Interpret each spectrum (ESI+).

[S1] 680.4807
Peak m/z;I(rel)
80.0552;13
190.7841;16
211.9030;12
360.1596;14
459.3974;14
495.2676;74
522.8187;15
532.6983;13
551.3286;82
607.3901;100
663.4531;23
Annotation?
Tentatively Tris(2,4-di-tert-butylphenyl)phosphate, CC(C)(C)c1ccc(OP(=O)(Oc2ccc(C(C)(C)C)cc2C(C)(C)C)Oc2ccc(C(C)(C)C)cc2C(C)(C)C)c(C(C)(C)C)c1 (C42H63O4P, [M+NH4]+). Class: Organic phosphoric acids and derivatives.
Peaks: 495.2676 C30H40O4P+; 551.3286 C34H48O4P+; 607.3901 C38H56O4P+; 663.4531 C42H64O4P+
Candidates for C42H63O4P [M+NH4]+, with the chance of each: Tris(2,4-di-tert-butylphenyl)phosphate, CC(C)(C)c1ccc(OP(=O)(Oc2ccc(C(C)(C)C)cc2C(C)(C)C)Oc2ccc(C(C)(C)C)cc2C(C)(C)C)c(C(C)(C)C)c1, p=0.60; not listed, p=0.40

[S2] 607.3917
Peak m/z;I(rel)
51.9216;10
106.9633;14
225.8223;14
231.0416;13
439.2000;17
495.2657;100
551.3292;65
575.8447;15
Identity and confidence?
Ion C38H56O4P+, likely [M+H]+ of C38H55O4P; structure open. This scan alone may not settle the call.
Peaks: 495.2657 C30H40O4P+; 551.3292 C34H48O4P+
Candidates for C38H55O4P [M+H]+, with the chance of each: CC(C)(C)c1ccc(OP(=O)(Oc2ccc(C(C)(C)C)cc2C(C)(C)C)Oc2ccc(C(C)(C)C)cc2C(C)(C)C)cc1 (in silico), p=0.13; (2-tert-butylphenyl) bis(2,4-ditert-butylphenyl) phosphate, CC(C)(C)c1ccc(OP(=O)(Oc2ccccc2C(C)(C)C)Oc2ccc(C(C)(C)C)cc2C(C)(C)C)c(C(C)(C)C)c1, p=0.03; not listed, p=0.84

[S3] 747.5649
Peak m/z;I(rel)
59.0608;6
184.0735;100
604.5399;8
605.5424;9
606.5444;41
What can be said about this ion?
Ranked ion formulas (unconfirmed): C40H80N2O8P+ (96% of fragment height). Top candidate: [M+H]+ of C40H79N2O8P. Assuming C40H80N2O8P+: fragments: 606.5444 C38H72NO4+, 184.0735 C5H15NO4P+, 59.0608 C2H7N2+. Mass differences fit C2H8NO4P to 606.5444.

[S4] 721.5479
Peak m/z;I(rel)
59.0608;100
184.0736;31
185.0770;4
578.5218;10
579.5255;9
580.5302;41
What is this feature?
Ranked ion formulas (unconfirmed): C38H78N2O8P+ (96% of fragment height). Mass differences fit C2H8NO4P to 580.5302. Fragments with one fitting formula: 59.0608 C2H7N2+.

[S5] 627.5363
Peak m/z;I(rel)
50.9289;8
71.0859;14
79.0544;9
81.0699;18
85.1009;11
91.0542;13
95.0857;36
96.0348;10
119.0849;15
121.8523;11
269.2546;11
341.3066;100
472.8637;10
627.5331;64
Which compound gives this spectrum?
Best ion formula, uncertain: C41H71O4+.
Peaks: 71.0859 C5H11+; 79.0544 C6H7+; 81.0699 C6H9+; 85.1009 C6H13+; 91.0542 C7H7+; 95.0857 C7H11+; 119.0849 C9H11+; 341.3066 C21H41O3+; 627.5331 C41H71O4+ (precursor)

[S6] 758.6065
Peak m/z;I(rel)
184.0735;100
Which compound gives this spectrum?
Best ion formula, uncertain: C43H85NO7P+.
Peaks: 184.0735 C5H15NO4P+

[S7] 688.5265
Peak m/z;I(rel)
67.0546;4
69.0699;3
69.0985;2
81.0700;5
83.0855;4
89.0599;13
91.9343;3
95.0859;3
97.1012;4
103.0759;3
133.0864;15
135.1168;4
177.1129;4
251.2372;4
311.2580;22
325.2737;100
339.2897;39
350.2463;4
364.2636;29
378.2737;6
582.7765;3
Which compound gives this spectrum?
Best ion formula, uncertain: C38H75NO7P+.
Peaks: 67.0546 C5H7+; 81.0700 C6H9+; 83.0855 C6H11+; 97.1012 C7H13+; 311.2580 C19H35O3+; 325.2737 C20H37O3+; 339.2897 C21H39O3+; 350.2463 C17H37NO4P+; 364.2636 C25H34NO+

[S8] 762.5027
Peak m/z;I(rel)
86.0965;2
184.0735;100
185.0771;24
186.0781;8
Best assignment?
Best ion formula, uncertain: C41H74NNaO8P+. Class: Glycerophospholipids.

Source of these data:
Organism or sample type: Homo sapiens
Acquired on: Thermo Q Exactive Orbitrap
Genotype: THEM6 knockout 1 (CRISPR)
Material: prostate cancer cells
Strain: 22Rv1
Extract: butanol-methanol 1:1
Sample metadata: condition: 22rv1_T6_KO1; chromatography: Reversed phase; Acquity CSH C18 (100 x 2.1mm, 1.7um)
Project: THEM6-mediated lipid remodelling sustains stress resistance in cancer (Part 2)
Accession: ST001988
